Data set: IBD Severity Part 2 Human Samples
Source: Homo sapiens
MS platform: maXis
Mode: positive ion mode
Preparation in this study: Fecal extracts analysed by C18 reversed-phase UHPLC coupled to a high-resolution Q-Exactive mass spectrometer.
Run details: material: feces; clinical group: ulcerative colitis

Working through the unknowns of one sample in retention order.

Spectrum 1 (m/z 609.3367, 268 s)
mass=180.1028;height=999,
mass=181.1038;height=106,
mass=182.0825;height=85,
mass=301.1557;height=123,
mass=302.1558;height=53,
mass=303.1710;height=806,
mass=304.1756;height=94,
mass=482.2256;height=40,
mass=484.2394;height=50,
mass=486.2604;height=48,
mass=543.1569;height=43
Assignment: Ion formula probably C33H45N4O7+. This scan alone may not settle the call. Confidence 0.54.
Ranked candidates for C33H44N4O7 [M+H]+: CCC1=C(C)C(Cc2[nH]c(Cc3[nH]c(CC4NC(=O)C(C)=C4CCO)c(C)c3CCC(=O)O)c(CCC(=O)O)c2C)NC1=O (14%); not listed (86%)
Peak assignments: 180.1028: C10H14NO2+; 484.2394: C26H34N3O6+

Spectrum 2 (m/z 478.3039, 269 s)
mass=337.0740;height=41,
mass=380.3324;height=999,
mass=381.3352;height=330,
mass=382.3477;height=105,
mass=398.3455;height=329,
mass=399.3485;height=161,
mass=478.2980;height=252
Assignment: Ion formula probably C27H44NO4S+. Likely class: Steroids and steroid derivatives. Confidence 0.63.
Peak assignments: 380.3324: C27H42N+ (H2O4S lost); 382.3477: C27H44N+ (O4S lost); 478.2980: C27H44NO4S+ (precursor)

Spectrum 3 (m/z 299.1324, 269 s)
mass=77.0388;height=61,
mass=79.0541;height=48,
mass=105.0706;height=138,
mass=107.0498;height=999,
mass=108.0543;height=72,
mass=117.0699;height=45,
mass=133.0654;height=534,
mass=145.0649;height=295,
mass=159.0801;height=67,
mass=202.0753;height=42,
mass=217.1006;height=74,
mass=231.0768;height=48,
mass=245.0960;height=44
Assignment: [M+H]+ of C18H18O4; best candidate, uncertain: Enterolactone, O=C1OCC(Cc2cccc(O)c2)C1Cc1cccc(O)c1. Confidence 0.64.
Ranked candidates for C18H18O4 [M+H]+: Enterolactone, O=C1OCC(Cc2cccc(O)c2)C1Cc1cccc(O)c1 (64%); 4,5-bis[(3-hydroxyphenyl)methyl]oxolan-3-one, O=C1COC(Cc2cccc(O)c2)C1Cc1cccc(O)c1 (21%); 4,4-bis[(3-hydroxyphenyl)methyl]oxolan-2-one, O=C1CC(Cc2cccc(O)c2)(Cc2cccc(O)c2)CO1 (6%); not listed (9%)
Peak assignments: 77.0388: C6H5+; 79.0541: C6H7+; 105.0706: C8H9+; 107.0498: C7H7O+; 117.0699: C9H9+; 133.0654: C9H9O+; 145.0649: C10H9O+; 159.0801: C11H11O+; 217.1006: C17H13+ (CH6O4 lost); 231.0768: C17H11O+ (CH8O3 lost); 245.0960: C18H13O+ (3 H2O lost)

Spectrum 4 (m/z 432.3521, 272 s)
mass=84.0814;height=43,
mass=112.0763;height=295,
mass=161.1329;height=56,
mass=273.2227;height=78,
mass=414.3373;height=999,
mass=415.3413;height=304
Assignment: Tentatively CC1CNC2C(C)C3C(CC4C5CCC6CC(O)CCC6(C)C5CCC43C)OC2(O)C1 or a related isomer (C27H45NO3, [M+H]+). Confidence 0.51.
Ranked candidates for C27H45NO3 [M+H]+: CC1CNC2C(C)C3C(CC4C5CCC6CC(O)CCC6(C)C5CCC43C)OC2(O)C1 (35%); CC1CNC2(CC1O)OC1CC3C4CCC5CC(O)CCC5(C)C4CCC3(C)C1C2C (6%); Peimine, CC1CCC2N(C1)CC1C3CC4C(CC(O)C5CC(O)CCC54C)C3CCC1C2(C)O (3%); not listed (56%)
Peak assignments: 84.0814: C5H10N+; 112.0763: C6H10NO+; 161.1329: C12H17+; 273.2227: C19H29O+; 414.3373: C27H44NO2+ (H2O lost)

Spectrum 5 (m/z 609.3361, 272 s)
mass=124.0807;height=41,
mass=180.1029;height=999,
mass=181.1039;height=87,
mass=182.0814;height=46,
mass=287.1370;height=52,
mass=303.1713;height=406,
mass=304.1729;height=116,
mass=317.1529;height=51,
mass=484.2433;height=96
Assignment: Likely formula C33H44N4O7 ([M+H]+, ion C33H45N4O7+). This scan alone may not settle the call. Confidence 0.81.
Ranked candidates for C33H44N4O7 [M+H]+: CCC1=C(C)C(Cc2[nH]c(Cc3[nH]c(CC4NC(=O)C(C)=C4CCO)c(C)c3CCC(=O)O)c(CCC(=O)O)c2C)NC1=O (25%); CC=C1C(=O)NC(Cc2[nH]c(Cc3[nH]c(=CC4NC(=O)C(C)C4CC)c(=CO)c3CCC(=O)O)c(CCC(=O)O)c2C)C1C (3%); CCC1C(=O)NC(Cc2[nH]c(Cc3[nH]c(C=C4NC(=O)C(C)C4CC)c(C)c3CCC(=O)O)c(CCC(=O)O)c2C)C1=CO (3%); not listed (69%)
Peak assignments: 180.1029: C10H14NO2+; 182.0814: C9H12NO3+; 287.1370: C16H19N2O3+; 317.1529: C22H21O2+

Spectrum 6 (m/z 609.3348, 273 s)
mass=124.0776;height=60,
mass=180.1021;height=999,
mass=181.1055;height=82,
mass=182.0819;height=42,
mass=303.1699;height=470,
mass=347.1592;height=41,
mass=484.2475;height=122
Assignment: Likely formula C33H44N4O7 ([M+H]+, ion C33H45N4O7+). Confidence 0.86.
Ranked candidates for C33H44N4O7 [M+H]+: CCC1=C(C)C(Cc2[nH]c(Cc3[nH]c(CC4NC(=O)C(C)=C4CCO)c(C)c3CCC(=O)O)c(CCC(=O)O)c2C)NC1=O (30%); CC=C1C(=O)NC(Cc2[nH]c(Cc3[nH]c(=CC4NC(=O)C(C)C4CC)c(=CO)c3CCC(=O)O)c(CCC(=O)O)c2C)C1C (4%); CCC1C(=O)NC(Cc2[nH]c(Cc3[nH]c(C=C4NC(=O)C(C)C4CC)c(C)c3CCC(=O)O)c(CCC(=O)O)c2C)C1=CO (4%); not listed (62%)
Peak assignments: 180.1021: C10H14NO2+; 182.0819: C9H12NO3+; 484.2475: C31H34NO4+

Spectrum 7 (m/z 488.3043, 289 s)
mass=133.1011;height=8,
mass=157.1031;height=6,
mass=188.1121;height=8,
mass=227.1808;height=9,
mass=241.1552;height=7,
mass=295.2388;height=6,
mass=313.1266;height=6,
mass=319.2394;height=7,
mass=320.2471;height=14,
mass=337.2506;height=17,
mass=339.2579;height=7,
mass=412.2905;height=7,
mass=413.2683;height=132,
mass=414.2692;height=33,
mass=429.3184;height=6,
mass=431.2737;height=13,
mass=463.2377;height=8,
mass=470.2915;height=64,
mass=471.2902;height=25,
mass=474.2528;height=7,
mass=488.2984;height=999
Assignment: Ion formula probably C26H43NNaO6+. This scan alone may not settle the call. Confidence 0.84.
Peak assignments: 133.1011: C10H13+; 227.1808: C17H23+; 488.2984: C26H43NNaO6+ (precursor)

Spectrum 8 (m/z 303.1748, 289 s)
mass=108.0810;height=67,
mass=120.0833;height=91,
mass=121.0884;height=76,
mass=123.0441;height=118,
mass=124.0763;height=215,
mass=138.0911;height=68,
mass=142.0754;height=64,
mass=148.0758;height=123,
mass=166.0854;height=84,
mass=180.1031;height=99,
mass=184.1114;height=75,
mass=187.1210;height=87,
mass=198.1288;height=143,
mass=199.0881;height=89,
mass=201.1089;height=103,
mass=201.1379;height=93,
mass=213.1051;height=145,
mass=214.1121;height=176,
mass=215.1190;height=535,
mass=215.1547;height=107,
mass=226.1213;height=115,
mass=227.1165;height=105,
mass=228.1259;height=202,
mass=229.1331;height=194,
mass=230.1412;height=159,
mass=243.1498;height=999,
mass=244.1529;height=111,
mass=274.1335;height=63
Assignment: Tentatively CCC1=C(C)C(=O)NC1=Cc1[nH]c(C)c(CCC(=O)O)c1C or a related isomer (C17H22N2O3, [M+H]+). This scan alone may not settle the call. Confidence 0.51.
Ranked candidates for C17H22N2O3 [M+H]+: CCC1=C(C)C(=O)NC1=Cc1[nH]c(C)c(CCC(=O)O)c1C (18%); CCC1=C(CC)C(=Cc2[nH]cc(CCC(=O)O)c2C)NC1=O (4%); CCC1=C(C)C(=O)NC1=Cc1cc(C)c(CCCC(=O)O)[nH]1 (3%); not listed (75%)
Peak assignments: 108.0810: C7H10N+; 123.0441: C7H7O2+; 124.0763: C7H10NO+; 138.0911: C8H12NO+; 148.0758: C9H10NO+; 166.0854: C9H12NO2+; 180.1031: C10H14NO2+; 184.1114: C13H14N+; 187.1210: C12H15N2+; 198.1288: C14H16N+; 201.1379: C13H17N2+; 215.1190: C13H15N2O+ (C4H8O2 lost); 215.1547: C14H19N2+ (C3H4O3 lost); 226.1213: C15H16NO+ (C2H7NO2 lost); 227.1165: C14H15N2O+ (C3H8O2 lost); 229.1331: C14H17N2O+ (C3H6O2 lost); 243.1498: C15H19N2O+ (C2H4O2 lost)

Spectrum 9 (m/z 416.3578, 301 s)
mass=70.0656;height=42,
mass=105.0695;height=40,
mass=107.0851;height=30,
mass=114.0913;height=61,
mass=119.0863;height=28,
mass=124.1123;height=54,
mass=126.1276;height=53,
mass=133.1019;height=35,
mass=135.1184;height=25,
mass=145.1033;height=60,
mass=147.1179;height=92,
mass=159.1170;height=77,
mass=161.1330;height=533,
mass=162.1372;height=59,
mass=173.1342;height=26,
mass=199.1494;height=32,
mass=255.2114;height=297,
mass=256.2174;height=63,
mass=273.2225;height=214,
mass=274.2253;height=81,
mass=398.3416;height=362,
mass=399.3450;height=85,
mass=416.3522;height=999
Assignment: Likely Tomatidine, CC1CCC2(NC1)OC1CC3C4CCC5CC(O)CCC5(C)C4CCC3(C)C1C2C (C27H45NO2, [M+H]+). Confidence 0.88.
Ranked candidates for C27H45NO2 [M+H]+: Tomatidine, CC1CCC2(NC1)OC1CC3C4CCC5CC(O)CCC5(C)C4CCC3(C)C1C2C (88%); not listed (12%)
Peak assignments: 70.0656: C4H8N+; 105.0695: C8H9+; 107.0851: C8H11+; 114.0913: C6H12NO+; 119.0863: C9H11+; 124.1123: C8H14N+; 126.1276: C8H16N+; 133.1019: C10H13+; 147.1179: C11H15+; 159.1170: C12H15+; 161.1330: C12H17+; 199.1494: C15H19+; 255.2114: C19H27+; 273.2225: C19H29O+; 398.3416: C27H44NO+ (H2O lost); 416.3522: C27H46NO2+ (precursor)

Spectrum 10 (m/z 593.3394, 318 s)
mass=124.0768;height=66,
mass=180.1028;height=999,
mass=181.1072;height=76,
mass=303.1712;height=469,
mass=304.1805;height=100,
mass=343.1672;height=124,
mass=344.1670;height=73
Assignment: Likely formula C33H44N4O6 ([M+H]+, ion C33H45N4O6+). This scan alone may not settle the call. Confidence 0.70.
Ranked candidates for C33H44N4O6 [M+H]+: Urobilinogen, CCC1=C(C)C(Cc2[nH]c(Cc3[nH]c(CC4NC(=O)C(C)=C4CC)c(C)c3CCC(=O)O)c(CCC(=O)O)c2C)NC1=O (30%); CCC1=C(C)C(Cc2[nH]c(Cc3[nH]c(CC4NC(=O)C(CC)=C4C)c(C)c3CCC(=O)O)c(CCC(=O)O)c2C)NC1=O (3%); not listed (67%)
Peak assignments: 124.0768: C7H10NO+; 180.1028: C10H14NO2+; 304.1805: C20H22N3+

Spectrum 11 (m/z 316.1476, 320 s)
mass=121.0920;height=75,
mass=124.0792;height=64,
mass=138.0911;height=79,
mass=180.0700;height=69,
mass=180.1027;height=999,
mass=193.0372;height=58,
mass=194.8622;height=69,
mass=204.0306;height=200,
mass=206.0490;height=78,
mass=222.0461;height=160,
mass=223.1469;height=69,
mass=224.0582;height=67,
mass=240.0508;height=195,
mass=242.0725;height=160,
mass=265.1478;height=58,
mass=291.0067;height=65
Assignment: Probably not a sample metabolite as such: calcium adduct ion, CaC13H26NO5+. Confidence 0.51.

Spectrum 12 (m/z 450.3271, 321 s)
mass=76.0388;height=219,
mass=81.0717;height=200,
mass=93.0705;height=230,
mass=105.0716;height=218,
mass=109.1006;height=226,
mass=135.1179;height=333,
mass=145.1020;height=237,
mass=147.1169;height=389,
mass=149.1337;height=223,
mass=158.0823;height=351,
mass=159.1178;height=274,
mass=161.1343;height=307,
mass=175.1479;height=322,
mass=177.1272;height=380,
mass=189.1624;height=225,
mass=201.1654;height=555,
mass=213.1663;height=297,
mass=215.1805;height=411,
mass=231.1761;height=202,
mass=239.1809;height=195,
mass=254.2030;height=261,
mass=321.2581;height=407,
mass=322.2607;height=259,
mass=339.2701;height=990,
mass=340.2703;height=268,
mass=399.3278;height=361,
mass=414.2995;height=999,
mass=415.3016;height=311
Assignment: Likely Glycoursodeoxycholic acid, CC(CCC(=O)NCC(=O)O)C1CCC2C3C(O)CC4CC(O)CCC4(C)C3CCC12C (C26H43NO5, [M+H]+). Likely class: Steroids and steroid derivatives. Confidence 0.81.
Ranked candidates for C26H43NO5 [M+H]+: Glycoursodeoxycholic acid, CC(CCC(=O)NCC(=O)O)C1CCC2C3C(O)CC4CC(O)CCC4(C)C3CCC12C (81%); glycodeoxycholic acid, CC(CCC(=O)NCC(=O)O)C1CCC2C3CCC4CC(O)CCC4(C)C3CC(O)C12C (3%); not listed (16%)
Peak assignments: 76.0388: C2H6NO2+; 93.0705: C7H9+; 109.1006: C8H13+; 135.1179: C10H15+; 145.1020: C11H13+; 147.1169: C11H15+; 159.1178: C12H15+; 175.1479: C13H19+; 177.1272: C12H17O+; 189.1624: C14H21+; 215.1805: C16H23+; 239.1809: C18H23+; 322.2607: C16H36NO5+; 339.2701: C24H35O+; 414.2995: C26H40NO3+ (2 H2O lost)

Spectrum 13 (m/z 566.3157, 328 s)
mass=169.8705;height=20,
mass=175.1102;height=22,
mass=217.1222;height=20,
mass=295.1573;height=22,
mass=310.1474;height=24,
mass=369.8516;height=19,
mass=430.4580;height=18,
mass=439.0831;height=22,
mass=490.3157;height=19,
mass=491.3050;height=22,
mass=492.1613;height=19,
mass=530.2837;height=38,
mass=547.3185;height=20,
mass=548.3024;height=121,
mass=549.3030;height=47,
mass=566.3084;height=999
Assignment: Ion formula probably C31H45NNaO7+. This scan alone may not settle the call.

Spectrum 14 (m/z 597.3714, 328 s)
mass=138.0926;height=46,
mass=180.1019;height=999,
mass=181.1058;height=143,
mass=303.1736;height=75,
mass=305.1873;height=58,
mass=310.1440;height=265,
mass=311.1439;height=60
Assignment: [M+H]+ of C33H48N4O6; best candidate, uncertain: Stercobilinogen, CCC1C(=O)NC(Cc2[nH]c(Cc3[nH]c(CC4NC(=O)C(C)C4CC)c(C)c3CCC(=O)O)c(CCC(=O)O)c2C)C1C. Likely class: Tetrapyrroles and derivatives. This scan alone may not settle the call. Confidence 0.56.
Ranked candidates for C33H48N4O6 [M+H]+: Stercobilinogen, CCC1C(=O)NC(Cc2[nH]c(Cc3[nH]c(CC4NC(=O)C(C)C4CC)c(C)c3CCC(=O)O)c(CCC(=O)O)c2C)C1C (56%); not listed (44%)
Peak assignments: 180.1019: C10H14NO2+; 303.1736: C22H23O+; 310.1440: C19H20NO3+

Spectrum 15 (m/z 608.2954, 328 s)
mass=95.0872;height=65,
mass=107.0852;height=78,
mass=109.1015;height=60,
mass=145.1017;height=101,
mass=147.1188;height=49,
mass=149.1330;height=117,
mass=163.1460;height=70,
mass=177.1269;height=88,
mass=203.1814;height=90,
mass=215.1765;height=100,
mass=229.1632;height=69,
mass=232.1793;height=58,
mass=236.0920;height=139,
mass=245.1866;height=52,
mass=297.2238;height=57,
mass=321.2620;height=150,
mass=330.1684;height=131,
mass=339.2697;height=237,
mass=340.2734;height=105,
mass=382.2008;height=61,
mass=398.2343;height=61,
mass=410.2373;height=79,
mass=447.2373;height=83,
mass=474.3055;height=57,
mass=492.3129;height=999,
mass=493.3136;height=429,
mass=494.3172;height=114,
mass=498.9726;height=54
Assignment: Likely formula C31H45NO9S ([M+H]+, ion C31H46NO9S+). Confidence 0.77.
Ranked candidates for C31H45NO9S [M+H]+: CC(CCC(=O)Nc1ccc(O)c(C(=O)O)c1)C1CCC2C3CCC4CC(OS(=O)(=O)O)CCC4(C)C3CC(O)C12C (in silico) (22%); not listed (78%)
Peak assignments: 107.0852: C8H11+; 109.1015: C8H13+; 145.1017: C11H13+; 147.1188: C8H19S+; 149.1330: C11H17+; 163.1460: C12H19+; 177.1269: C12H17O+; 203.1814: C12H27S+; 215.1765: C16H23+; 229.1632: C13H25OS+; 245.1866: C17H25O+; 297.2238: C18H33OS+; 492.3129: C28H46NO4S+

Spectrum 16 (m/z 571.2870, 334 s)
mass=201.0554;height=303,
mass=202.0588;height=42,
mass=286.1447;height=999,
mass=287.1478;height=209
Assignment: Ion formula probably C34H39N2O6+. This scan alone may not settle the call. Confidence 0.77.
Peak assignments: 201.0554: C12H9O3+

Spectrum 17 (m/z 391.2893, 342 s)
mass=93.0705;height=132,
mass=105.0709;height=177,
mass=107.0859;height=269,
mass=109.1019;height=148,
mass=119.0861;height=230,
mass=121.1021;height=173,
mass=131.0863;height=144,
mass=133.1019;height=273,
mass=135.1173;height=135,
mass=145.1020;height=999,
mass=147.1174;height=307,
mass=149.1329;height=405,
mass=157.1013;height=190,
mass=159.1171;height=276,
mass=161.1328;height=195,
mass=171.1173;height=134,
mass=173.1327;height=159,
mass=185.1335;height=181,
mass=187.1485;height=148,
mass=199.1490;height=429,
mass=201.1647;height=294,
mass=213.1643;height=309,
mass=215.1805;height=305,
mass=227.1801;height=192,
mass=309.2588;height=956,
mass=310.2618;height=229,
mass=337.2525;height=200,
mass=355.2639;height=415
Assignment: Likely formula C24H38O4 ([M+H]+, ion C24H39O4+). Likely class: Steroids and steroid derivatives. This scan alone may not settle the call. Confidence 0.84.
Ranked candidates for C24H38O4 [M+H]+: Apocholic acid, CC(CCC(=O)O)C1CCC2=C3CCC4CC(O)CCC4(C)C3CC(O)C21C (30%); CC(CCC(=O)O)C1CCC2C3CCC4CCCCC4(C)C3C(=O)C(O)C12C (6%); 3beta-Hydroxy-11-oxo-5beta-cholan-24-oic Acid, CC(CCC(=O)O)C1CCC2C3CCC4CC(O)CCC4(C)C3C(=O)CC12C (5%); 3a,7k-chenodeoxy-cholic-acid, CC(CCC(=O)O)C1CCC2C3C(=O)CC4CC(O)CCC4(C)C3CCC12C (3%); not listed (56%)
Peak assignments: 93.0705: C7H9+; 105.0709: C8H9+; 107.0859: C8H11+; 109.1019: C8H13+; 119.0861: C9H11+; 121.1021: C9H13+; 131.0863: C10H11+; 133.1019: C10H13+; 135.1173: C10H15+; 145.1020: C11H13+; 147.1174: C11H15+; 149.1329: C11H17+; 157.1013: C12H13+; 159.1171: C12H15+; 161.1328: C12H17+; 171.1173: C13H15+; 173.1327: C13H17+; 185.1335: C14H17+; 187.1485: C14H19+; 199.1490: C15H19+; 201.1647: C15H21+; 213.1643: C16H21+; 215.1805: C16H23+; 227.1801: C17H23+; 309.2588: C23H33+ (CH6O4 lost); 337.2525: C24H33O+ (3 H2O lost); 355.2639: C24H35O2+ (2 H2O lost)

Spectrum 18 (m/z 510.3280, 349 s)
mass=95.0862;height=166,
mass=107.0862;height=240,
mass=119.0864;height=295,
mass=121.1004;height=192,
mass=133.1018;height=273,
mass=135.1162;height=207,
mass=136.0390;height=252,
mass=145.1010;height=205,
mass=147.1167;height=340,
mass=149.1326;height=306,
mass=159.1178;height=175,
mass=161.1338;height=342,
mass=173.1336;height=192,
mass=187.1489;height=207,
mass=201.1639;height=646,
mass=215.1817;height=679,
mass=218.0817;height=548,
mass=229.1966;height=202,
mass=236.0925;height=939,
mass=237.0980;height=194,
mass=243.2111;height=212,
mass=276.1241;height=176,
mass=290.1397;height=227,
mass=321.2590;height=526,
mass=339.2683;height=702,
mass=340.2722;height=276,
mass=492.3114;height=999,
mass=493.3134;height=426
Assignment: Ion formula probably C31H44NO5+. Confidence 0.70.
Ranked candidates for C31H45NO6 [M+H-H2O]+: CC(CCC(=O)Nc1ccc(O)c(C(=O)O)c1)C1CCC2C3CCC4CC(O)CCC4(C)C3CC(O)C12C (in silico) (20%); not listed (80%)
Peak assignments: 95.0862: C7H11+; 107.0862: C8H11+; 119.0864: C9H11+; 121.1004: C9H13+; 133.1018: C10H13+; 135.1162: C10H15+; 136.0390: C7H6NO2+; 145.1010: C11H13+; 147.1167: C11H15+; 149.1326: C11H17+; 159.1178: C12H15+; 173.1336: C13H17+; 187.1489: C14H19+; 201.1639: C15H21+; 218.0817: C12H12NO3+; 236.0925: C12H14NO4+; 243.2111: C18H27+; 276.1241: C15H18NO4+; 290.1397: C16H20NO4+; 339.2683: C24H35O+; 492.3114: C31H42NO4+ (H2O lost)

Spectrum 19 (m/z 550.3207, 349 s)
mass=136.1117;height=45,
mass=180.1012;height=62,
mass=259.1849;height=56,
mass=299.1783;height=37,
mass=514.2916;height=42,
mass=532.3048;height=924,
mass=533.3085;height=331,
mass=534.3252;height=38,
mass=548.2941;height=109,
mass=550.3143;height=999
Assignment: Likely formula C31H45NO6 ([M+Na]+, ion C31H45NNaO6+). Confidence 0.72.
Ranked candidates for C31H45NO6 [M+Na]+: CC(CCC(=O)Nc1ccc(O)c(C(=O)O)c1)C1CCC2C3CCC4CC(O)CCC4(C)C3CC(O)C12C (in silico) (14%); not listed (86%)
Peak assignments: 136.1117: C9H14N+; 180.1012: C10H14NO2+; 532.3048: C31H43NNaO5+ (H2O lost); 550.3143: C31H45NNaO6+ (precursor)
